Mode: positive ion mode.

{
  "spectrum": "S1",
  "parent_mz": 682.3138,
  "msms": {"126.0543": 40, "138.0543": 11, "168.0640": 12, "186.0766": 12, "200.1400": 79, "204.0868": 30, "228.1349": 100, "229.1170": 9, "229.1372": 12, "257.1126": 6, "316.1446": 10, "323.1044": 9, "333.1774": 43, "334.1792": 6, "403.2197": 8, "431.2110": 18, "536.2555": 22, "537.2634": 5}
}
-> Likely formula C27H47N5O15 ([M+H]+, ion C27H48N5O15+). Observed at 0.4 min.
Assigned peaks: 126.0543 C6H8NO2+ | 138.0543 C7H8NO2+ | 168.0640 C6H8N4O2+• | 200.1400 C9H18N3O2+ | 204.0868 C8H14NO5+ | 228.1349 C10H18N3O3+ | 257.1126 C11H17N2O5+ | 316.1446 C20H18N3O+ | 323.1044 C6H19N4O11+ | 333.1774 C13H25N4O6+ | 403.2197 C17H31N4O7+

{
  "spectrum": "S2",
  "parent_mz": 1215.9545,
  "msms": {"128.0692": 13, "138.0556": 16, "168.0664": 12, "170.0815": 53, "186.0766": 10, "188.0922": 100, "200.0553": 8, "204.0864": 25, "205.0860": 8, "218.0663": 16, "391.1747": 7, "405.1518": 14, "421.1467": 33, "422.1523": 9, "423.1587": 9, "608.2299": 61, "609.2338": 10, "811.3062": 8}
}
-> By mass alone: 170.0815 C8H12NO3+, 138.0556 C7H8NO2+. No formula scored well. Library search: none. Observed at 2.4 min.

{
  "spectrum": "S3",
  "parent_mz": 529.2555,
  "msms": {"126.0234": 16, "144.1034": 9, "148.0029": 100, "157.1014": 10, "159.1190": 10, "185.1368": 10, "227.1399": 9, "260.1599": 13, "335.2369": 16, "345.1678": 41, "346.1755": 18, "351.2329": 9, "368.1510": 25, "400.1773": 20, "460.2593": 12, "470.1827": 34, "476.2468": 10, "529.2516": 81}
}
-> Precursor loses C3H9N to 470.1827. By mass alone: 157.1014 C12H13+. No formula scored well. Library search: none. Observed at 4.0 min.

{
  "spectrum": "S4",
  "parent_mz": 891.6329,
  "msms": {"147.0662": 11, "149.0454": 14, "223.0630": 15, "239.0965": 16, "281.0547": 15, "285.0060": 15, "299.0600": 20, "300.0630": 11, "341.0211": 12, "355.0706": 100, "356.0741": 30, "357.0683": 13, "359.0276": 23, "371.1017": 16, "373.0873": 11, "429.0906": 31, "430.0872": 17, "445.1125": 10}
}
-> By mass alone: 147.0662 C7H7N4+. No formula scored well. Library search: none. Observed at 10.4 min.

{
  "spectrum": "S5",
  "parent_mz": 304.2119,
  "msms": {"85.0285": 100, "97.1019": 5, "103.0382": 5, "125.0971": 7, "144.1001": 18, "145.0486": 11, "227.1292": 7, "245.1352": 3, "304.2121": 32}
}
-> By mass alone: 85.0285 C4H5O2+. Formula candidates: C15H30NO5+ (33% of fragment height). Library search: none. Observed at 3.3 min.

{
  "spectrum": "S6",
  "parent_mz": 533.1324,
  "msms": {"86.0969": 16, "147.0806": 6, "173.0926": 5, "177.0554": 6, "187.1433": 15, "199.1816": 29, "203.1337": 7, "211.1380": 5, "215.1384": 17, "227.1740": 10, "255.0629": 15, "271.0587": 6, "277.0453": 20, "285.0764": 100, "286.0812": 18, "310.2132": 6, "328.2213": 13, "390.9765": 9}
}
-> By mass alone: 173.0926 C7H13N2O3+, 86.0969 C5H12N+. Often a marker: 86.0969 (leucine or isoleucine immonium); isomers are possible. No formula scored well. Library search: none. Observed at 3.4 min.

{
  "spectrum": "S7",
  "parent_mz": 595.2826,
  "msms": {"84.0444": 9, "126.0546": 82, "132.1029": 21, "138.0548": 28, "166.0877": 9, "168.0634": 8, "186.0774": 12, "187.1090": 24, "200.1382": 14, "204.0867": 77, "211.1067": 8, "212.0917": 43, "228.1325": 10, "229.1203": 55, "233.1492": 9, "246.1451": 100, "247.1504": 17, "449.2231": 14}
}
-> Likely formula C24H42N4O13 ([M+H]+, ion C24H43N4O13+). Observed at 0.7 min.
Assigned peaks: 84.0444 C4H6NO+ | 126.0546 C6H8NO2+ | 138.0548 C7H8NO2+ | 204.0867 C8H14NO5+ | 212.0917 C10H14NO4+ | 229.1203 C13H15N3O+• | 233.1492 C10H21N2O4+ | 246.1451 C10H20N3O4+

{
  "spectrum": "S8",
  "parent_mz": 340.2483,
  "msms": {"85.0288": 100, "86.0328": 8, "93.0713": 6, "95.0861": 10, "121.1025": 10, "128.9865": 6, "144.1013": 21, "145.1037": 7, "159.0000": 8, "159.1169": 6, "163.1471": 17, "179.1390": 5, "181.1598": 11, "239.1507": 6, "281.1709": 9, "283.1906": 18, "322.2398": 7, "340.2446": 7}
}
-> Formula candidates: C19H34NO4+ (46% of fragment height). If right, neutral C19H33NO4, [M+H]+. Under C19H34NO4+: fragments: 283.1906 C16H27O4+, 159.1169 C12H15+, 144.1013 C7H14NO2+, 95.0861 C7H11+, 85.0288 C4H5O2+. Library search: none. Observed at 5.0 min.

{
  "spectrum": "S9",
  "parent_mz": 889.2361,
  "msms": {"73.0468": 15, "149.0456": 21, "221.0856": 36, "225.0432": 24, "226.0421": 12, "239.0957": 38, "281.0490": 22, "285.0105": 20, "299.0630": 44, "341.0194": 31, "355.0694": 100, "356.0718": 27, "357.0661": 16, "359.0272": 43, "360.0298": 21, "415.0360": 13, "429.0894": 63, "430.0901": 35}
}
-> By mass alone: 149.0456 C6H5N4O+. No formula scored well. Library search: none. Observed at 10.8 min.

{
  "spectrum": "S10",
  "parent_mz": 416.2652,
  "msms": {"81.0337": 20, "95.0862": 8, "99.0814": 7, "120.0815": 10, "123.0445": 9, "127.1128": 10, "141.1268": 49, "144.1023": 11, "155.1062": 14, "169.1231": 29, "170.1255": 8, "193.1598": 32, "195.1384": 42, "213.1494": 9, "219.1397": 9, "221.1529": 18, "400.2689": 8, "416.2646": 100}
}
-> By mass alone: 144.1023 C7H14NO2+, 123.0445 C7H7O2+, 81.0337 C5H5O+. No formula scored well. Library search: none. Observed at 3.6 min.

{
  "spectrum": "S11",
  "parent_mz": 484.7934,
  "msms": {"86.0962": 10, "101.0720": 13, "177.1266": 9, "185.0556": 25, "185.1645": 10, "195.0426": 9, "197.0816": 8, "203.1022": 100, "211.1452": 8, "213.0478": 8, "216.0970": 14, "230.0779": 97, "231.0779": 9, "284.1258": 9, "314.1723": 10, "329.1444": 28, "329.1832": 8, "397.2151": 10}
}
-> By mass alone: 86.0962 C5H12N+. No formula scored well. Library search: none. Observed at 3.2 min.

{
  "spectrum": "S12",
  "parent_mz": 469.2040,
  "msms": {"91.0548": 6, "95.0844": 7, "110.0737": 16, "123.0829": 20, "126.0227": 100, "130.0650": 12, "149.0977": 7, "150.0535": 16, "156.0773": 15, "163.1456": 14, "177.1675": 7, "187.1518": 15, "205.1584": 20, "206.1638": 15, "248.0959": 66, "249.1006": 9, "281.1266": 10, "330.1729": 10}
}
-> By mass alone: 130.0650 C9H8N+, 91.0548 C7H7+. No formula scored well. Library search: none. Observed at 3.8 min.

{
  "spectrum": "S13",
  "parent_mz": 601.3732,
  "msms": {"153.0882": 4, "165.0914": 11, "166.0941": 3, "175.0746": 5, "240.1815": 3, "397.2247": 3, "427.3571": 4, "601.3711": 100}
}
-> Tentative composition C35H53O8+. Observed at 5.8 min.
Assigned peaks: 165.0914 C10H13O2+ | 175.0746 C11H11O2+ | 427.3571 C29H47O2+ | 601.3711 C35H53O8+ precursor

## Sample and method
Sample origin: Acinonyx jubatus
Mass spectrometer: maXis
Study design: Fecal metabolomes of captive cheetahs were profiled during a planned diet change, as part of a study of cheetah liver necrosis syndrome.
Treatment: beef-only diet
Method: C18 UHPLC, maXis Q-TOF, positive mode
Extract: 50% methanol
Material: feces
Data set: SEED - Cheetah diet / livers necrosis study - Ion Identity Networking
Tags: cheetah, liver, diet, food, fecal
Accession: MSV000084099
